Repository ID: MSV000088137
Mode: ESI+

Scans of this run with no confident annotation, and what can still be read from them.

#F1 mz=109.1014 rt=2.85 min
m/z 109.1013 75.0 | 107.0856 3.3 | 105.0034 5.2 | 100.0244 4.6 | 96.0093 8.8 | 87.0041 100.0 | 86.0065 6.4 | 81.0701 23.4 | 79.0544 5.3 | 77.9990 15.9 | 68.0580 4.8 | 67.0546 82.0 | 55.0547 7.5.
The ion is C8H13+. This scan alone may not settle the call.

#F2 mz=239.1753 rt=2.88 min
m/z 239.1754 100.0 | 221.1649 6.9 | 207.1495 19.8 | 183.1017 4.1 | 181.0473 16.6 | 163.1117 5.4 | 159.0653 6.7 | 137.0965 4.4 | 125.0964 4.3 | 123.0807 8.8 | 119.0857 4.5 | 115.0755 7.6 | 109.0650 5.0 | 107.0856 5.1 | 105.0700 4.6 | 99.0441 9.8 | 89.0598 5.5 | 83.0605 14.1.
Ion formula probably C13H23N2O2+. This scan alone may not settle the call. Confidence 0.81.
Peak assignments: m/z 83.0605 C4H7N2+ | m/z 99.0441 C5H7O2+ | m/z 105.0700 C8H9+ | m/z 107.0856 C8H11+ | m/z 109.0650 C7H9O+ | m/z 115.0755 C6H11O2+ | m/z 119.0857 C9H11+ | m/z 123.0807 C8H11O+ | m/z 125.0964 C8H13O+ | m/z 137.0965 C9H13O+ | m/z 163.1117 C11H15O+ (loss of C2H8N2O) | m/z 207.1495 C12H19N2O+ (loss of CH4O) | m/z 221.1649 C13H21N2O+ (loss of H2O) | m/z 239.1754 precursor

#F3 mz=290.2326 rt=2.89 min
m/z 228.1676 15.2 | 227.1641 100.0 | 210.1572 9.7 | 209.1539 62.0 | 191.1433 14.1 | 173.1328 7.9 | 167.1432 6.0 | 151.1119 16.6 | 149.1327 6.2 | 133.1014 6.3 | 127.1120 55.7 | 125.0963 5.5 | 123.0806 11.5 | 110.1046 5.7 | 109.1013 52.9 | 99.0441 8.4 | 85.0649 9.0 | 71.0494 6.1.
C15H32NO4+; most likely C15H28O4 as [M+NH4]+. No structure assigned. Confidence 0.85.
Peak assignments: m/z 71.0494 C4H7O+ | m/z 85.0649 C5H9O+ | m/z 99.0441 C5H7O2+ | m/z 109.1013 C8H13+ | m/z 123.0806 C8H11O+ | m/z 125.0963 C8H13O+ | m/z 127.1120 C8H15O+ | m/z 133.1014 C10H13+ | m/z 149.1327 C11H17+ | m/z 151.1119 C10H15O+ | m/z 173.1328 C13H17+ | m/z 191.1433 C13H19O+ (loss of C2H13NO3) | m/z 209.1539 C13H21O2+ (loss of C2H11NO2) | m/z 227.1641 C13H23O3+ (loss of C2H9NO)

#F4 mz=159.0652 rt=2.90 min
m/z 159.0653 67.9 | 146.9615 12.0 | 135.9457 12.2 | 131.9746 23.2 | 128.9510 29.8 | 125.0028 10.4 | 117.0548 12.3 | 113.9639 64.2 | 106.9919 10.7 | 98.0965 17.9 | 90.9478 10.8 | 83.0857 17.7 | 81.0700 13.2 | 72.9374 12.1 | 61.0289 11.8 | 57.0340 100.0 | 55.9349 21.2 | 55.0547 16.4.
The ion is C7H11O4+.

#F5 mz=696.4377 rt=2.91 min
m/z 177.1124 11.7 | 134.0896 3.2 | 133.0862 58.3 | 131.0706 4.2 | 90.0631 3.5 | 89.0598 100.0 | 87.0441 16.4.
[M+NH4]+ of C30H62O16, probably HO-PEG15-OH, OCCOCCOCCOCCOCCOCCOCCOCCOCCOCCOCCOCCOCCOCCOCCO. Confidence 0.89.
Candidates for C30H62O16 [M+NH4]+, with the chance of each: 89% HO-PEG15-OH, OCCOCCOCCOCCOCCOCCOCCOCCOCCOCCOCCOCCOCCOCCOCCO | 11% other
Peak assignments: m/z 87.0441 C4H7O2+ | m/z 89.0598 C4H9O2+ from *CCOCCO | m/z 131.0706 C6H11O3+ | m/z 133.0862 C6H13O3+ from *CCOCCOCCO | m/z 177.1124 C8H17O4+ from *CCOCCOCCOCCO

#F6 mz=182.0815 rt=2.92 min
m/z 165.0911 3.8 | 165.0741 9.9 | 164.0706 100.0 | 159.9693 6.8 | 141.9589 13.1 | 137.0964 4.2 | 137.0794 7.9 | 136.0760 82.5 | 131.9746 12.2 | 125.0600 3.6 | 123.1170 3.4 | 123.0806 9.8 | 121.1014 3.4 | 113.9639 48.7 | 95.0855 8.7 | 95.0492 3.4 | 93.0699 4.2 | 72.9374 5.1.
C9H12NO3+; most likely C9H11NO3 as [M+H]+. No structure assigned. Confidence 0.90.
Peak assignments: m/z 93.0699 C7H9+ (loss of C2H3NO3) | m/z 95.0855 C7H11+ (loss of C2HNO3) | m/z 123.0806 C8H11O+ (loss of CHNO2) | m/z 136.0760 C8H10NO+ (loss of CH2O2) | m/z 164.0706 C9H10NO2+ (loss of H2O)

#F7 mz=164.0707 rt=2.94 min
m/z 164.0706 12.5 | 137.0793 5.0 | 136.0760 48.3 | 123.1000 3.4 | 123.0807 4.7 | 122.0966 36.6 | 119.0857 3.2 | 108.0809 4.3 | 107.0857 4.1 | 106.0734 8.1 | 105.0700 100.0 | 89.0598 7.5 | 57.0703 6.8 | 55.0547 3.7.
The ion is C9H10NO2+. This scan alone may not settle the call. Confidence 0.97.
Peak assignments: m/z 105.0700 C8H9+ (loss of CHNO2) | m/z 108.0809 C7H10N+ (loss of C2O2) | m/z 136.0760 C8H10NO+ (loss of CO) | m/z 164.0706 precursor

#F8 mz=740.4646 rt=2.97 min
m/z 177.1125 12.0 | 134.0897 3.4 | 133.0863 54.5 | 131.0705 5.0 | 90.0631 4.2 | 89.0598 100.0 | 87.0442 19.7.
[M+NH4]+ of C32H66O17, probably HO-PEG16-OH, OCCOCCOCCOCCOCCOCCOCCOCCOCCOCCOCCOCCOCCOCCOCCOCCO. Likely class: Organooxygen compounds. Confidence 0.84.
Candidates for C32H66O17 [M+NH4]+, with the chance of each: 84% HO-PEG16-OH, OCCOCCOCCOCCOCCOCCOCCOCCOCCOCCOCCOCCOCCOCCOCCOCCO | 16% other
Peak assignments: m/z 87.0442 C4H7O2+ | m/z 89.0598 C4H9O2+ from *CCOCCO | m/z 131.0705 C6H11O3+ | m/z 133.0863 C6H13O3+ from *CCOCCOCCO | m/z 177.1125 C8H17O4+ from *CCOCCOCCOCCO

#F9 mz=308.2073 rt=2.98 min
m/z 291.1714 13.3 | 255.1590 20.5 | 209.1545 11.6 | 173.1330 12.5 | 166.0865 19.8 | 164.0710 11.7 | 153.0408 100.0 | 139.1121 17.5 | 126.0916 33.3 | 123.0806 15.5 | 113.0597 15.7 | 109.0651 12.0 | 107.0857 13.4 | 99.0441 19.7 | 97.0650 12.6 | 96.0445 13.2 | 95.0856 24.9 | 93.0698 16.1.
Ion formula probably C14H30NO6+. This scan alone may not settle the call. Confidence 0.78.
Peak assignments: m/z 93.0698 C7H9+ | m/z 95.0856 C7H11+ | m/z 96.0445 C5H6NO+ | m/z 97.0650 C6H9O+ | m/z 99.0441 C5H7O2+ | m/z 107.0857 C8H11+ | m/z 109.0651 C7H9O+ | m/z 113.0597 C6H9O2+ | m/z 123.0806 C8H11O+ | m/z 126.0916 C7H12NO+ | m/z 139.1121 C9H15O+ | m/z 164.0710 C9H10NO2+ | m/z 166.0865 C9H12NO2+ | m/z 173.1330 C13H17+ | m/z 209.1545 C13H21O2+ (loss of CH9NO4) | m/z 255.1590 C14H23O4+ (loss of 2 H2O + NH3)

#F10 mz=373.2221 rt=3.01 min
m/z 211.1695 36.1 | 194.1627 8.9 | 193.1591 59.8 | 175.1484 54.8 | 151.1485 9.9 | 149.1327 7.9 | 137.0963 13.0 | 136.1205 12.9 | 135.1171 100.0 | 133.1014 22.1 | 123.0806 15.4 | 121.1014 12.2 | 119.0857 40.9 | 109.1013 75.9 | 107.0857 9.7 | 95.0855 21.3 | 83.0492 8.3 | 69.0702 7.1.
C19H33O7+; most likely C19H32O7 as [M+H]+. No structure assigned. Confidence 0.98.
Candidates for C19H32O7 [M+H]+, with the chance of each: 12% CC1=CC(=O)CC(C)(C)C1CCC(C)OC1OC(CO)C(O)C(O)C1O | 88% other
Peak assignments: m/z 69.0702 C5H9+ | m/z 83.0492 C5H7O+ | m/z 95.0855 C7H11+ | m/z 107.0857 C8H11+ | m/z 109.1013 C8H13+ | m/z 119.0857 C9H11+ | m/z 121.1014 C9H13+ | m/z 123.0806 C8H11O+ | m/z 133.1014 C10H13+ | m/z 135.1171 C10H15+ | m/z 137.0963 C9H13O+ | m/z 149.1327 C11H17+ | m/z 151.1485 C11H19+ | m/z 175.1484 C13H19+ | m/z 193.1591 C13H21O+ | m/z 211.1695 C13H23O2+

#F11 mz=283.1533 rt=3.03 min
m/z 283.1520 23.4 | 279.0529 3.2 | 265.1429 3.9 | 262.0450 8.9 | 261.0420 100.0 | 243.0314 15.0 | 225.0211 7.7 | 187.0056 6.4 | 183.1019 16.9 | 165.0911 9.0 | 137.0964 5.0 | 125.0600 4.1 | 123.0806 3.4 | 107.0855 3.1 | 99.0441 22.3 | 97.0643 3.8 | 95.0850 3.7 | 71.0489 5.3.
Ion formula probably C15H23O5+. This scan alone may not settle the call. Much of the strong signal is not assigned to this ion.

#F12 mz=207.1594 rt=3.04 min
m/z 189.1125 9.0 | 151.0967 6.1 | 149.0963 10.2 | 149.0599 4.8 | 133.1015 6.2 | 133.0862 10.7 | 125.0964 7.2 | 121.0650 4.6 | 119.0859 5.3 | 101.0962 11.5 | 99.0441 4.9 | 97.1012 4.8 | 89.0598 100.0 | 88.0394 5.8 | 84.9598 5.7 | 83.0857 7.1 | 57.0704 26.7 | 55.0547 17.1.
[M+H]+ of C10H22O4, probably Triethylene glycol monobutyl ether, CCCCOCCOCCOCCO. Confidence 0.83.
Candidates for C10H22O4 [M+H]+, with the chance of each: 83% Triethylene glycol monobutyl ether, CCCCOCCOCCOCCO | 17% other
Peak assignments: m/z 55.0547 C4H7+ | m/z 57.0704 C4H9+ from *CCCC | m/z 83.0857 C6H11+ | m/z 89.0598 C4H9O2+ from *CCOCCO | m/z 97.1012 C7H13+ | m/z 99.0441 C5H7O2+ | m/z 101.0962 C6H13O+ from *CCOCCCC | m/z 119.0859 C9H11+ (loss of CH12O4) | m/z 125.0964 C8H13O+ (loss of C2H10O3) | m/z 133.0862 C6H13O3+ from *CCOCCOCCO | m/z 151.0967 C6H15O4+ from *OCCOCCOCCO

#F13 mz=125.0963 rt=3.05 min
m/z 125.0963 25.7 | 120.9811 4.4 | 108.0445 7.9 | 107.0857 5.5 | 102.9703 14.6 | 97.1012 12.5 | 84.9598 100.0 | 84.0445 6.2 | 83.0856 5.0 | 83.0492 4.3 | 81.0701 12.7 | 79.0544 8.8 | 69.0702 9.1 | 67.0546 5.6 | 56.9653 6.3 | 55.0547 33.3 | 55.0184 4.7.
C8H13O+; most likely C8H12O as [M+H]+. No structure assigned. Much of the strong signal is not assigned to this ion.

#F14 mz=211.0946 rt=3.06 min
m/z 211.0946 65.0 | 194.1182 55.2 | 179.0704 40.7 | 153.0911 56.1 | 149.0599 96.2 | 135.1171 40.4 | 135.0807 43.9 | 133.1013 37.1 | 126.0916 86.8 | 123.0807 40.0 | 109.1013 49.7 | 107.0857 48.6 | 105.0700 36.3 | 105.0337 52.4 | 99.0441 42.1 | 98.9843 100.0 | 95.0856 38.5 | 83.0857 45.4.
C9H16NaO4+; most likely C9H16O4 as [M+Na]+. No structure assigned. This scan alone may not settle the call. Confidence 0.78.
Candidates for C9H16O4 [M+Na]+, with the chance of each: 9% Azelaic acid, O=C(O)CCCCCCCC(=O)O | 3% 4,6-dihydroxy-3,5,7-trimethyloxepan-2-one, CC1OC(=O)C(C)C(O)C(C)C1O | 88% other
Peak assignments: m/z 83.0857 C6H11+ | m/z 95.0856 C7H11+ | m/z 99.0441 C5H7O2+ | m/z 105.0337 C7H5O+ | m/z 105.0700 C8H9+ | m/z 107.0857 C8H11+ | m/z 109.1013 C8H13+ | m/z 123.0807 C8H11O+ (loss of CH5NaO3) | m/z 135.0807 C9H11O+ (loss of H5NaO3) | m/z 153.0911 C9H13O2+ (loss of H3NaO2) | m/z 211.0946 precursor

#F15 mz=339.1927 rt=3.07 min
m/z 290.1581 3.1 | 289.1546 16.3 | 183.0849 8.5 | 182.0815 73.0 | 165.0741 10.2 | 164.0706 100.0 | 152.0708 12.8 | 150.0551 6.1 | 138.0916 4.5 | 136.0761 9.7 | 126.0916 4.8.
Small ions: 152.0708 C8H10NO2+, 136.0761 C8H10NO+. Formula: undetermined. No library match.
